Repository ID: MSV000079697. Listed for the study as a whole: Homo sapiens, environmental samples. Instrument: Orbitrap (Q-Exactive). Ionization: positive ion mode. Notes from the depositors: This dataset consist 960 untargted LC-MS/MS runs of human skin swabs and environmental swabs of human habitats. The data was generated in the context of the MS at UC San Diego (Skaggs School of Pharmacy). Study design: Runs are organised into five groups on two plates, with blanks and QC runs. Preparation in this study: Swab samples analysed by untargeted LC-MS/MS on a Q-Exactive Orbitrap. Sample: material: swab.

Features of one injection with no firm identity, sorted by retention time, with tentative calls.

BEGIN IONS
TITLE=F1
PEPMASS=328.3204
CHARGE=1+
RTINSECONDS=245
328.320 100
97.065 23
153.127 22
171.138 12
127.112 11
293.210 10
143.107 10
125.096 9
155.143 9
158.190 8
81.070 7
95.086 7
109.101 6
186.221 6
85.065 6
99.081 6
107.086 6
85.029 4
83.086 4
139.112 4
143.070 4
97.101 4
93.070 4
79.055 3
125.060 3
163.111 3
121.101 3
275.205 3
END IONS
Best ion formula, uncertain: C20H42NO2+. Estimated probability 0.82.
Peak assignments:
- m/z 79.055 C6H7+
- m/z 81.070 C6H9+
- m/z 83.086 C6H11+
- m/z 85.029 C4H5O2+
- m/z 85.065 C5H9O+
- m/z 93.070 C7H9+
- m/z 95.086 C7H11+
- m/z 97.065 C6H9O+
- m/z 97.101 C7H13+
- m/z 99.081 C6H11O+
- m/z 107.086 C8H11+
- m/z 109.101 C8H13+
- m/z 121.101 C9H13+
- m/z 125.096 C8H13O+
- m/z 127.112 C8H15O+
- m/z 139.112 C9H15O+
- m/z 143.107 C8H15O2+
- m/z 153.127 C10H17O+
- m/z 155.143 C10H19O+
- m/z 158.190 C10H24N+
- m/z 171.138 C10H19O2+
- m/z 186.221 C12H28N+
- m/z 328.320 C20H42NO2+ (precursor)

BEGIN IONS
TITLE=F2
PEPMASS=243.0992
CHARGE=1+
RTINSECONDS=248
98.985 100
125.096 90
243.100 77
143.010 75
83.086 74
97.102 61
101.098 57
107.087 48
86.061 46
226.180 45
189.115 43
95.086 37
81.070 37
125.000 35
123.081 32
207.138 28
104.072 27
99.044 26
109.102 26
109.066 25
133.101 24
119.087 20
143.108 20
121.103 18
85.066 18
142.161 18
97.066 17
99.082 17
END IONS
Best ion formula, uncertain: C13H16NaO3+. Another ion of the same compound would help confirm this.

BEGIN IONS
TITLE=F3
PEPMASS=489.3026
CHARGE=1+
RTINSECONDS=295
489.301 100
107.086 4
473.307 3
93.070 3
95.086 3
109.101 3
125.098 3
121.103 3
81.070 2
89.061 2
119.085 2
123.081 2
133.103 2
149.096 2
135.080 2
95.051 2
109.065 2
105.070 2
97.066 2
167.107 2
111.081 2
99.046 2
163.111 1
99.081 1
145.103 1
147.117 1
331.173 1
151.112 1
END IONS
[M+Na]+ of C23H46O9; best candidate, uncertain: CCCCCCCCC(=O)OCCOCCOCCOCCOCCOCCOCCO. Another ion of the same compound would help confirm this. Estimated probability 0.56.
Peak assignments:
- m/z 81.070 C6H9+
- m/z 93.070 C7H9+
- m/z 95.086 C7H11+
- m/z 99.081 C6H11O+
- m/z 105.070 C8H9+
- m/z 107.086 C8H11+
- m/z 109.065 C7H9O+
- m/z 109.101 C8H13+
- m/z 111.081 C7H11O+
- m/z 119.085 C9H11+
- m/z 123.081 C8H11O+
- m/z 135.080 C9H11O+
- m/z 147.117 C11H15+
- m/z 149.096 C10H13O+
- m/z 151.112 C10H15O+
- m/z 163.111 C11H15O+
- m/z 167.107 C10H15O2+
- m/z 331.173 C14H28NaO7+
- m/z 489.301 C23H46NaO9+ (precursor)

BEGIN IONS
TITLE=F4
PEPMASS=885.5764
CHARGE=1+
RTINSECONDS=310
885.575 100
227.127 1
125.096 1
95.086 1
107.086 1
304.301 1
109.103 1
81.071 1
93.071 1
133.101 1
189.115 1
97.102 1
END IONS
Likely formula C42H86O17 ([M+Na]+, ion C42H86NaO17+). Class: Organooxygen compounds. Another ion of the same compound would help confirm this. Estimated probability 0.87.
Peak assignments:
- m/z 95.086 C7H11+
- m/z 97.102 C7H13+
- m/z 107.086 C8H11+
- m/z 125.096 C8H13O+
- m/z 133.101 C10H13+
- m/z 227.127 C12H19O4+
- m/z 885.575 C42H86NaO17+ (precursor)

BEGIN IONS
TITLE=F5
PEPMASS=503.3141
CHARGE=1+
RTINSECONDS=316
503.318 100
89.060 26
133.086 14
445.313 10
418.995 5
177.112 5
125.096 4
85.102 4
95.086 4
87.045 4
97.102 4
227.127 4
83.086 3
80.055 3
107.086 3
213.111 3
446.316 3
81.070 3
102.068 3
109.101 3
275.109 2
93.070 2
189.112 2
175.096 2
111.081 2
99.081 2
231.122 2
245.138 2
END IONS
By mass alone: 133.086 C6H13O3+, 125.096 C8H13O+, 111.081 C7H11O+, 109.101 C8H13+, 107.086 C8H11+, 99.081 C6H11O+, 97.102 C7H13+, 95.086 C7H11+, 93.070 C7H9+, 89.060 C4H9O2+, 87.045 C4H7O2+, 85.102 C6H13+, 83.086 C6H11+, 81.070 C6H9+. Formula: undetermined. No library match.

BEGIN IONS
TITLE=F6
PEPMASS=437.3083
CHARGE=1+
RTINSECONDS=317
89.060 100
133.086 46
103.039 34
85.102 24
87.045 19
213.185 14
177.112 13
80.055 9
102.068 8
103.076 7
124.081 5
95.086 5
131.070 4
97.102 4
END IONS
Likely formula C22H44O8 ([M+H]+, ion C22H45O8+). Estimated probability 0.89.
Peak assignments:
- m/z 85.102 C6H13+
- m/z 87.045 C4H7O2+
- m/z 89.060 C4H9O2+
- m/z 95.086 C7H11+
- m/z 97.102 C7H13+
- m/z 103.039 C4H7O3+
- m/z 103.076 C5H11O2+
- m/z 131.070 C6H11O3+
- m/z 133.086 C6H13O3+
- m/z 177.112 C8H17O4+
- m/z 213.185 C13H25O2+
Chance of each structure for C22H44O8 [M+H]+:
- 23% CCCCCCCCCCOCCOCCOCCOCCOCCOCC(=O)O
- 77% not listed

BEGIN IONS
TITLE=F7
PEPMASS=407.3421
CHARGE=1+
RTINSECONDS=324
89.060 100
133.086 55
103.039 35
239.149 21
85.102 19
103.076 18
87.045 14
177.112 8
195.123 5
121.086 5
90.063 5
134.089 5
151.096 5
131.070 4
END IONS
By mass alone: 133.086 C6H13O3+, 103.076 C5H11O2+, 103.039 C4H7O3+, 89.060 C4H9O2+, 87.045 C4H7O2+, 85.102 C6H13+. Formula: undetermined. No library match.

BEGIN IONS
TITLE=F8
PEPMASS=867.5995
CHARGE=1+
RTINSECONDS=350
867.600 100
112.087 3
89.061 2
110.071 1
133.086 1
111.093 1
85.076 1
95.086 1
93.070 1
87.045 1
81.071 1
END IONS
Composition C43H88NaO15+; not identified further. Another ion of the same compound would help confirm this.
